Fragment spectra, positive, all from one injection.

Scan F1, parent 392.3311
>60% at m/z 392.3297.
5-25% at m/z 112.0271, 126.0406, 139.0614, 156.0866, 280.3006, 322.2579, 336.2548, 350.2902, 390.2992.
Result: No formula scored well. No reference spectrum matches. It comes off at 9.6 min.

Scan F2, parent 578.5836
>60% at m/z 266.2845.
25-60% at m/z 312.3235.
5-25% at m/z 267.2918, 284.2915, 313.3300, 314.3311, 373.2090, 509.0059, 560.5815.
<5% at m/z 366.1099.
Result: Tentative formulas, best first: C38H76NO2+ 0.56. If C38H76NO2+: fragments: 560.5815 C38H74NO+, 266.2845 C18H36N+. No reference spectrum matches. It comes off at 10.9 min.

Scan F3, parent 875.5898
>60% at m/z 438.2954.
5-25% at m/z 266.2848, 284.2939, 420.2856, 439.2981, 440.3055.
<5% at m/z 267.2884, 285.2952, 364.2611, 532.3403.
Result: Fragment formulas: 284.2939 C18H38NO+, 266.2848 C18H36N+. Tentative composition C42H89N2O12P2+. It comes off at 6.0 min.

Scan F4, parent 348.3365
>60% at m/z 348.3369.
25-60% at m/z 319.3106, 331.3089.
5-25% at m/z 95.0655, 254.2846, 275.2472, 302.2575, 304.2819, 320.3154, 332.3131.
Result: Tentative composition C22H42N3+. It comes off at 5.1 min.

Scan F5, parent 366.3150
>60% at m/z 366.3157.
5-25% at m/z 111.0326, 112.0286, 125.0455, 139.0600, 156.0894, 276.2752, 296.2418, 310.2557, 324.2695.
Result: Mass differences fit C3H6 to 324.2695, C4H8 to 310.2557. No formula scored well. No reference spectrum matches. It comes off at 9.6 min.

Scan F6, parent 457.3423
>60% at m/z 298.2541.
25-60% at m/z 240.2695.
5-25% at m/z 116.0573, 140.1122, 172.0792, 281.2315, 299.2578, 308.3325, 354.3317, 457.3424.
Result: Main product ions: 308.3325 C21H42N+, 281.2315 C18H33S+, 240.2695 C16H34N+, 172.0792 C8H14NOS+. Likely formula C25H48N2O3S ([M+H]+, ion C25H49N2O3S+). It comes off at 7.9 min.

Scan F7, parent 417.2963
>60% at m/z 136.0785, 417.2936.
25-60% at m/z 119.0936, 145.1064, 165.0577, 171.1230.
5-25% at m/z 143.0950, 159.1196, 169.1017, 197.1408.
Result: Low-mass fragments fit 169.1017 C13H13+. No formula scored well. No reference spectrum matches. It comes off at 6.9 min.

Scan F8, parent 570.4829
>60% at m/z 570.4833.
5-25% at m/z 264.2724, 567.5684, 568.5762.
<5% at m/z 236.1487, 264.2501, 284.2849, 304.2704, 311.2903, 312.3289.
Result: Tentative composition C35H65NNaO3+. Another ion of the same compound would help confirm this. It comes off at 9.0 min.

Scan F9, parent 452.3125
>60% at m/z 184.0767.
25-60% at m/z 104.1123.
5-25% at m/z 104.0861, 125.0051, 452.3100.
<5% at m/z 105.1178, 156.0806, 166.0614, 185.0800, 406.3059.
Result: Tentative composition C22H47NO6P+. This scan alone may not settle the call. It comes off at 5.2 min.

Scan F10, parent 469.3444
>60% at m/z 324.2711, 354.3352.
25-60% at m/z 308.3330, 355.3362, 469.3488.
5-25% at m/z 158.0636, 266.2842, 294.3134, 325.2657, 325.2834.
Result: Tentative formulas, best first: C26H49N2O3S+ 0.25. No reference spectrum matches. It comes off at 7.9 min.

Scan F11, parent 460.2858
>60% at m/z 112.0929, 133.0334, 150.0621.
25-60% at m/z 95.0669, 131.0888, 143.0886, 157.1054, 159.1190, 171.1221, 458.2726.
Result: Main product ions: 143.0886 C8H15S+, 133.0334 C5H9O2S+. Likely formula C27H41NO3S ([M+H]+, ion C27H42NO3S+). It comes off at 7.0 min.

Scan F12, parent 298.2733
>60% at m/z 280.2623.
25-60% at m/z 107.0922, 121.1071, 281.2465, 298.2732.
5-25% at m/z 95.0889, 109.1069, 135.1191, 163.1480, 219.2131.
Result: Main product ions: 219.2131 C16H27+, 163.1480 C12H19+. Ion formula C18H36NO2+; adduct and structure open. It comes off at 6.3 min.

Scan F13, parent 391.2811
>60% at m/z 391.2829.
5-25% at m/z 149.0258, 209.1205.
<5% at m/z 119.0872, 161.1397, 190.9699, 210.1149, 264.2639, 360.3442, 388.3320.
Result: Tentative composition C22H40NaO4+. It comes off at 6.6 min.

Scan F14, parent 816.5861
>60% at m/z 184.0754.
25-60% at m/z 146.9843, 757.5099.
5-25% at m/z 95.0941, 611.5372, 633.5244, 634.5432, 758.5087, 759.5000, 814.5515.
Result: Tentative composition C48H83NO7P+. Another ion of the same compound would help confirm this. It comes off at 9.8 min.

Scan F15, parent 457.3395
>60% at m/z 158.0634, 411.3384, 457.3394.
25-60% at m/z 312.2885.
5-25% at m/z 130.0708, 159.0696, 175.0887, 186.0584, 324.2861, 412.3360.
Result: Mass differences fit CH2O2 to 411.3384. No formula scored well. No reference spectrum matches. It comes off at 6.4 min.

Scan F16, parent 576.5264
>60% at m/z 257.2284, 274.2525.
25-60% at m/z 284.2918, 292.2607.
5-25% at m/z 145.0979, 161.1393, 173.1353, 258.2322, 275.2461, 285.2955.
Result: Low-mass fragments fit 161.1393 C6H17N4O+. No formula scored well. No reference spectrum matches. It comes off at 9.5 min.

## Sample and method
Source given for the study: animalia
Mass spectrometer: maXis
Preparation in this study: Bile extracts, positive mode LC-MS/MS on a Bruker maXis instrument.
Method: positive mode LC-MS/MS, maXis
Material: bile
Title: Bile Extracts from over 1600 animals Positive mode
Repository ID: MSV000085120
